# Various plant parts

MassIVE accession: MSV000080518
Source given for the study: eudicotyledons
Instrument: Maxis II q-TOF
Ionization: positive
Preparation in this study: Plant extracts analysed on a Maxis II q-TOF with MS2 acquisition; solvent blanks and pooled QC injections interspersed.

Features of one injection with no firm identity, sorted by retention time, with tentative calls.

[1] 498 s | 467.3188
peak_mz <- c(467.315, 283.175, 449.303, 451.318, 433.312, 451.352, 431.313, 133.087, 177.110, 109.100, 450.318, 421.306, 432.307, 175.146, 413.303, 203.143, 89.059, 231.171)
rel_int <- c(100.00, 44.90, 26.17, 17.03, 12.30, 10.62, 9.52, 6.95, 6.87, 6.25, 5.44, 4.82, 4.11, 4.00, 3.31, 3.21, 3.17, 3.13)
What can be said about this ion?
Tentative composition C30H43O4+.

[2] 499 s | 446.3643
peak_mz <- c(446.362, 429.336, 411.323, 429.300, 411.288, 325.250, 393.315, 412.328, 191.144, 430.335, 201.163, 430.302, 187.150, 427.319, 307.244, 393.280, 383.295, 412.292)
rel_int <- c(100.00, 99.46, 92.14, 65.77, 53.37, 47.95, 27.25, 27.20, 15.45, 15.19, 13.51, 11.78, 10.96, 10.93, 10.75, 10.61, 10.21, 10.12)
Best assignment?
Ion formula C28H48NO3+; adduct and structure open.

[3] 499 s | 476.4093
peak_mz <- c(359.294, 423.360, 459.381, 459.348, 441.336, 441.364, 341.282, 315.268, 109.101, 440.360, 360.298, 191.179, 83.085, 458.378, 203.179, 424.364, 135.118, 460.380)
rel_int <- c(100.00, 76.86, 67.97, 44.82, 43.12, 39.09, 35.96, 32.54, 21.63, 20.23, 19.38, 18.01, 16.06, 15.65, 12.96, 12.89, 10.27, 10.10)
assignment <- c("C24H39O2+", "C30H47O+ (loss of 2 H2O + NH3)", "C30H51O3+ (loss of NH3)", NA, NA, NA, NA, "C22H35O+", "C8H13+", NA, NA, NA, "C6H11+", "C30H50O3+•", NA, NA, NA, "C29H50NO3+ (loss of CH4)")
Best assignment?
Tentative composition C30H54NO3+. This scan alone may not settle the call.

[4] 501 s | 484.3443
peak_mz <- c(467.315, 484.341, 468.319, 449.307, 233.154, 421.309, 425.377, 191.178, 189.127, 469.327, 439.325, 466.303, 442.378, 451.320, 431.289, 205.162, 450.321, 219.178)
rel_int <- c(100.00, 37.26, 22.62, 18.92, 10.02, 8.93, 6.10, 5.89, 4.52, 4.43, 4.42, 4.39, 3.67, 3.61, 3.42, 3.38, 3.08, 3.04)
assignment <- c("C30H43O4+ (loss of NH3)", "precursor", NA, "C30H41O3+ (loss of H2O + NH3)", "C15H21O2+", "C29H41O2+ (loss of CH5NO2)", NA, NA, "C13H17O+", NA, NA, NA, NA, NA, NA, NA, NA, NA)
What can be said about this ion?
Tentative composition C30H46NO4+.

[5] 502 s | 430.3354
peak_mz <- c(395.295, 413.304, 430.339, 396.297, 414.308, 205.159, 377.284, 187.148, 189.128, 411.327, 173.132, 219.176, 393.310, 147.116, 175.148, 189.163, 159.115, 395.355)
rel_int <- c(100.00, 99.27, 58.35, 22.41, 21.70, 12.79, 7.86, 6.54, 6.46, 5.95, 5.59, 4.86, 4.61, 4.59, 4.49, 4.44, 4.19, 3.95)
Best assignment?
Tentative formulas, best first: C27H44NO3+ (66% of fragment height). Top candidate: [M+H]+ of C27H43NO3. Assuming C27H44NO3+: assigned ions: 413.304 C27H41O3+, 395.295 C27H39O2+, 377.284 C27H37O+, 205.159 C14H21O+, 189.128 C13H17O+, 187.148 C14H19+, 173.132 C13H17+. Precursor loses H2O + NH3 to 395.295.

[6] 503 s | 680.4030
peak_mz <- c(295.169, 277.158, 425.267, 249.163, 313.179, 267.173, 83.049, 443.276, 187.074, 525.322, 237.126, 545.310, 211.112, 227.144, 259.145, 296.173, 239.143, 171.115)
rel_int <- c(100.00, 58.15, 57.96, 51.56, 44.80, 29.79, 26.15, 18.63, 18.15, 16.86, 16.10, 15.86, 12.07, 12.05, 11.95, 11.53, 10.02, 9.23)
assignment <- c("C20H23O2+", "C20H21O+", "C27H37O4+", "C19H21+", "C20H25O3+", "C19H23O+", "C5H7O+", NA, NA, NA, NA, "C31H45O8+", "C15H15O+", "C16H19O+", NA, NA, "C17H19O+", NA)
What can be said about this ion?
Tentative composition C36H58NO11+.

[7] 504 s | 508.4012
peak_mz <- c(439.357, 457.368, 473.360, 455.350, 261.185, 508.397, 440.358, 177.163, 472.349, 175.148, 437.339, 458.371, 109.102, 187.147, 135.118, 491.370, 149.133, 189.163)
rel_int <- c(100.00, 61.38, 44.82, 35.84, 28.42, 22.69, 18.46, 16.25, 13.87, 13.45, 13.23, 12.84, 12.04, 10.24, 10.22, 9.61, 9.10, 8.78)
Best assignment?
Ion C30H54NO5+, likely [M+NH4]+ of C30H50O5; structure open.

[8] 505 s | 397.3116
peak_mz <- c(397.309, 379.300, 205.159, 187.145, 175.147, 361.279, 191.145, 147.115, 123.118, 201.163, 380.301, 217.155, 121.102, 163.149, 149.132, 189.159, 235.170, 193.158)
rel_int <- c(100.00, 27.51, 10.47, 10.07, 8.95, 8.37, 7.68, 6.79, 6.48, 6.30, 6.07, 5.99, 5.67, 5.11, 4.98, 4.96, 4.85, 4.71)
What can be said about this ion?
Ion formula C27H41O2+; adduct and structure open.

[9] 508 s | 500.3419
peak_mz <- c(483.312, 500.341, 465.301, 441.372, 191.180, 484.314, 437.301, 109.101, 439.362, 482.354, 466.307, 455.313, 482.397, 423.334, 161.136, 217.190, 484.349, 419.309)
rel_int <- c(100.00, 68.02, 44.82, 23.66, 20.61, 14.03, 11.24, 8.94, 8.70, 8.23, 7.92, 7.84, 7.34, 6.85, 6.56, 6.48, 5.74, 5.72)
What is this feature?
Precursor loses NH3 to 483.312, H2O + NH3 to 465.301. Small ions: 109.101 C8H13+.

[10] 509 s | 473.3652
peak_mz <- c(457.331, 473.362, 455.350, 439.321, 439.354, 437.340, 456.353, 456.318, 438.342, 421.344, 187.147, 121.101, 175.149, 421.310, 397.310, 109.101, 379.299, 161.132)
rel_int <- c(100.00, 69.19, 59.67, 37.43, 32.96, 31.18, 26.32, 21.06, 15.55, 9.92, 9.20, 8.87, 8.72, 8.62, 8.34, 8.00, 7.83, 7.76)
assignment <- c("C29H45O4+ (loss of CH4)", "precursor", "C30H47O3+ (loss of H2O)", "C29H43O3+ (loss of CH6O)", NA, "C30H45O2+ (loss of 2 H2O)", NA, NA, NA, NA, "C14H19+", NA, NA, "C29H41O2+ (loss of CH8O2)", "C27H41O2+ (loss of C3H8O2)", "C8H13+", "C27H39O+ (loss of C3H10O3)", NA)
Which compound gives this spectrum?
Ion formula C30H49O4+; adduct and structure open. This scan alone may not settle the call.

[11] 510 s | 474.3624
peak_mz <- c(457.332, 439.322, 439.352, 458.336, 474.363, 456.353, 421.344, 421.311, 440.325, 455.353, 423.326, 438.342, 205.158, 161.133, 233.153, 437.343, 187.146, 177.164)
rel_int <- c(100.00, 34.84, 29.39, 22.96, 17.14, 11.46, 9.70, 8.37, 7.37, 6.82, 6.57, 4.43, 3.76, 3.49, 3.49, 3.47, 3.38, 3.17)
assignment <- c("C29H45O4+ (loss of NH3)", "C29H43O3+ (loss of H2O + NH3)", NA, NA, "precursor", NA, NA, "C29H41O2+ (loss of 2 H2O + NH3)", NA, NA, NA, NA, NA, NA, NA, NA, NA, NA)
What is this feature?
Tentative composition C29H48NO4+.

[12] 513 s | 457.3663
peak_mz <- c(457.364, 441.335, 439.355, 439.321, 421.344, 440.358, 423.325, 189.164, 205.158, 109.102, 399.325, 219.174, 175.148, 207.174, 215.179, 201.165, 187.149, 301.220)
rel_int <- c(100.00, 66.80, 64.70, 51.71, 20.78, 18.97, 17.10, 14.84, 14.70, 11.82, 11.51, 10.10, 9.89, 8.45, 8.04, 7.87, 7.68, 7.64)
assignment <- c("precursor", "C29H45O3+ (loss of CH4)", "C30H47O2+ (loss of H2O)", NA, NA, NA, "C29H43O2+ (loss of CH6O)", NA, "C14H21O+", "C8H13+", "C27H43O2+ (loss of C3H6O)", "C15H23O+", NA, "C14H23O+", "C16H23+", "C15H21+", "C14H19+", NA)
What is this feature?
Ion C30H49O3+, likely [M+H]+ of C30H48O3; structure open. This scan alone may not settle the call.

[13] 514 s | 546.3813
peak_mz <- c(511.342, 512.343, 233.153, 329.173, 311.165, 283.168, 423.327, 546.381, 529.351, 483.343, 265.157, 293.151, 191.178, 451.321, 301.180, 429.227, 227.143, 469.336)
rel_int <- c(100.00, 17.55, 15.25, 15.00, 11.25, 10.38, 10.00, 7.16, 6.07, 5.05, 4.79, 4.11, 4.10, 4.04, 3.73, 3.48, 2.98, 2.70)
assignment <- c("C32H47O5+ (loss of H2O + NH3)", NA, "C15H21O2+", "C20H25O4+", NA, "C19H23O2+", "C29H43O2+", "precursor", "C32H49O6+ (loss of NH3)", NA, "C19H21O+", NA, NA, "C30H43O3+ (loss of C2H9NO3)", NA, NA, NA, NA)
Annotation?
Tentative composition C32H52NO6+.

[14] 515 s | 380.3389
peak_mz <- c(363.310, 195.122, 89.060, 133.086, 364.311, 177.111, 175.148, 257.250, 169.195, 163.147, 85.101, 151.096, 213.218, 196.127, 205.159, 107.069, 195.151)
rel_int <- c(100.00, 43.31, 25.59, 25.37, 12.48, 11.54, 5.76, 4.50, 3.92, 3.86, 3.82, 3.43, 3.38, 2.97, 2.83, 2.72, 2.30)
assignment <- c("C20H43O5+ (loss of NH3)", "C8H19O5+", NA, NA, NA, NA, NA, NA, NA, NA, NA, NA, NA, NA, NA, NA, NA)
Which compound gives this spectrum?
Likely 3,6,9,12-Tetraoxatetracosan-1-ol, CCCCCCCCCCCCOCCOCCOCCOCCO or a close isomer (C20H42O5, [M+NH4]+). Likely class: Organooxygen compounds.
Structure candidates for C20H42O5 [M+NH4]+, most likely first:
3,6,9,12-Tetraoxatetracosan-1-ol, CCCCCCCCCCCCOCCOCCOCCOCCO: 73%
2-[2-[2-[2-(9-methylundecoxy)ethoxy]ethoxy]ethoxy]ethanol, CCC(C)CCCCCCCCOCCOCCOCCOCCO: 3%
2-[2-[2-[2-(10-methylundecoxy)ethoxy]ethoxy]ethoxy]ethanol, CC(C)CCCCCCCCCOCCOCCOCCOCCO: 3%
something else: 21%

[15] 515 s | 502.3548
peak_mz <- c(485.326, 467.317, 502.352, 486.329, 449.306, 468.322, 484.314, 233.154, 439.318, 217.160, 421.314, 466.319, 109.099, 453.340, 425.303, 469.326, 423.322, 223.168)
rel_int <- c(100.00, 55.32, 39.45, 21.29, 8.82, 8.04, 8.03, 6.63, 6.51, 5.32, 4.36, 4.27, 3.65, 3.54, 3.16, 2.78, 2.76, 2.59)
assignment <- c("C30H45O5+ (loss of NH3)", "C30H43O4+ (loss of H2O + NH3)", "precursor", NA, "C30H41O3+ (loss of 2 H2O + NH3)", NA, NA, "C15H21O2+", NA, "C15H21O+", NA, NA, NA, NA, NA, NA, NA, NA)
Identity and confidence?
Ion C30H48NO5+, likely [M+NH4]+ of C30H44O5; structure open.

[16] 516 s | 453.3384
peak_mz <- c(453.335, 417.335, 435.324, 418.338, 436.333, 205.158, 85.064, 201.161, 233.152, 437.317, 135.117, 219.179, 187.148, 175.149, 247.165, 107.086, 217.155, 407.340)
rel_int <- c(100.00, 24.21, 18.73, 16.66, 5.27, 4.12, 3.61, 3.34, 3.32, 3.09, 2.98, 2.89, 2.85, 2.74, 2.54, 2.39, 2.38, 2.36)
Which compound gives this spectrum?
Ion formula C30H45O3+; adduct and structure open.

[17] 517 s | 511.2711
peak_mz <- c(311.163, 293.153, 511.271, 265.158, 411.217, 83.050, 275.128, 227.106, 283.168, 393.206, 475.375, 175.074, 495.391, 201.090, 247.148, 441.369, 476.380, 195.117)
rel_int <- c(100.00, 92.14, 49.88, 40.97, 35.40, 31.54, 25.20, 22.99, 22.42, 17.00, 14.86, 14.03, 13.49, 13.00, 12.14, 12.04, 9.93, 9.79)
assignment <- c("C20H23O3+", "C20H21O2+", "precursor", "C19H21O+", "C25H31O5+", "C5H7O+", "C16H19O4+", "C15H15O2+", "C19H23O2+", "C25H29O4+", NA, NA, NA, NA, "C19H19+", NA, NA, "C15H15+")
Best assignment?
Ion C30H39O7+, likely [M+H]+ of C30H38O7; structure open.

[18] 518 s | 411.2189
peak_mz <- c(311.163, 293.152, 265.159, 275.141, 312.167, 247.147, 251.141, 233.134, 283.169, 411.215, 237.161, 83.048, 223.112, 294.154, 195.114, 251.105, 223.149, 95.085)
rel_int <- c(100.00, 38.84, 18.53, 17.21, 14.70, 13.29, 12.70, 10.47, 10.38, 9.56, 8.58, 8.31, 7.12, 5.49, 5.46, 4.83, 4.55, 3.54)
assignment <- c("C20H23O3+", "C20H21O2+", "C19H21O+", NA, NA, "C19H19+", NA, NA, "C19H23O2+", "precursor", NA, "C5H7O+", "C16H15O+", NA, NA, "C17H15O2+", "C17H19+", NA)
Best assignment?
Tentative composition C25H31O5+.

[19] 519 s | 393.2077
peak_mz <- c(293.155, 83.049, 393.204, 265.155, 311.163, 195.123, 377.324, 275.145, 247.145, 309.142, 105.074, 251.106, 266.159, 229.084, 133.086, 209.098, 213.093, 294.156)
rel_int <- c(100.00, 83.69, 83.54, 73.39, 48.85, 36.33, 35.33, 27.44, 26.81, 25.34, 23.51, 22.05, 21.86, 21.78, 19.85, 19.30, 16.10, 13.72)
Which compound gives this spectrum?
Tentative composition C25H29O4+.

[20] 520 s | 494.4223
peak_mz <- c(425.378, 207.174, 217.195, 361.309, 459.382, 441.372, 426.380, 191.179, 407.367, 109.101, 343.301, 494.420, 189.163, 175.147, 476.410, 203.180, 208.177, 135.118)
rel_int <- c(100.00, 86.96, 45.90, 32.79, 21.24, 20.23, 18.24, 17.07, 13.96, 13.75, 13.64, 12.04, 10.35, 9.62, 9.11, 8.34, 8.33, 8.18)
assignment <- c(NA, "C14H23O+", "C16H25+", "C24H41O2+", "C30H51O3+ (loss of H2O + NH3)", "C30H49O2+ (loss of 2 H2O + NH3)", NA, NA, NA, "C8H13+", NA, "precursor", NA, NA, "C30H54NO3+ (loss of H2O)", NA, NA, NA)
What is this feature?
Ion C30H56NO4+, likely [M+NH4]+ of C30H52O4; structure open. Likely class: Prenol lipids.

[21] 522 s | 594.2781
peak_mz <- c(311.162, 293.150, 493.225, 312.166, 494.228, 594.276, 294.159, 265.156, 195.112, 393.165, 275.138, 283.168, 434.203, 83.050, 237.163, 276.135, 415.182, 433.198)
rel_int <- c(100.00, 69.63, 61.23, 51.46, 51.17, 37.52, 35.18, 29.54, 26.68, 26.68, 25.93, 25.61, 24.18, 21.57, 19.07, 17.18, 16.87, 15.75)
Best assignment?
Small ions: 83.050 C5H7O+.

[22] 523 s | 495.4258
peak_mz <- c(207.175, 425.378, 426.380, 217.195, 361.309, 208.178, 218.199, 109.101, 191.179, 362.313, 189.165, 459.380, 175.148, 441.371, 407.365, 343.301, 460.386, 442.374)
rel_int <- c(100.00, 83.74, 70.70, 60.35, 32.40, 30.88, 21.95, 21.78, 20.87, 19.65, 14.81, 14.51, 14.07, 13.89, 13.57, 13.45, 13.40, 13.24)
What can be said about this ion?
Ion C30H56NO4+, likely [M+NH4]+ of C30H52O4; structure open. What was isolated is the M+1 isotope of that ion.

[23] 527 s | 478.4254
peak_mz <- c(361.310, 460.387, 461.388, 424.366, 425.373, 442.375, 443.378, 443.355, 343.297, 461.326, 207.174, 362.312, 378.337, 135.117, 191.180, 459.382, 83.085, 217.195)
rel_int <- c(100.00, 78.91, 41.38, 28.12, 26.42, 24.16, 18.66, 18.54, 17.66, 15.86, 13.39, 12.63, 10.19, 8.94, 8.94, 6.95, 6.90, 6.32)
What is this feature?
Small ions: 83.085 C6H11+.

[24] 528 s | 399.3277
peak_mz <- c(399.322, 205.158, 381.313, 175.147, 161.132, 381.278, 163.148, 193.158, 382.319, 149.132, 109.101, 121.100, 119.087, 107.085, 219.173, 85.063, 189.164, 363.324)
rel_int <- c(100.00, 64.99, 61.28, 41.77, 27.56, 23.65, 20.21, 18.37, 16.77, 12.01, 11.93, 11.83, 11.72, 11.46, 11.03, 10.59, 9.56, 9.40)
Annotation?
Small ions: 109.101 C8H13+, 107.085 C8H11+.

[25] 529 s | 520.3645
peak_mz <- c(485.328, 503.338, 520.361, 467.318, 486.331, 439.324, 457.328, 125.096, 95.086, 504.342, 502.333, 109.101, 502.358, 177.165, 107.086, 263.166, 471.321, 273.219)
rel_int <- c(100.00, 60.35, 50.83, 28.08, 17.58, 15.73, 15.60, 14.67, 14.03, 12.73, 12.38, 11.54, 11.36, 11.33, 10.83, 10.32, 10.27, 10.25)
assignment <- c("C30H45O5+ (loss of H2O + NH3)", "C30H47O6+ (loss of NH3)", "precursor", NA, NA, NA, NA, "C8H13O+", "C7H11+", NA, NA, "C8H13+", NA, NA, "C8H11+", "C16H23O3+", NA, NA)
Best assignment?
Ion C30H50NO6+, likely [M+NH4]+ of C30H46O6; structure open.
Structure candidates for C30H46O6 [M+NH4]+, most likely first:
ilexgeninA, CC1CCC2(C(=O)O)CCC3(C)C(=CCC4C5(C)CCC(O)C(C)(C(=O)O)C5CCC43C)C2C1(C)O: 8%
Medicagenic acid, CC1(C)CCC2(C(=O)O)CCC3(C)C(=CCC4C5(C)CC(O)C(O)C(C)(C(=O)O)C5CCC43C)C2C1: 5%
1-Hydroxy-2-oxopomolic acid, CC1CCC2(C(=O)O)CCC3(C)C(=CCC4C5(C)C(O)C(=O)C(O)C(C)(C)C5CCC43C)C2C1(C)O: 3%
something else: 84%
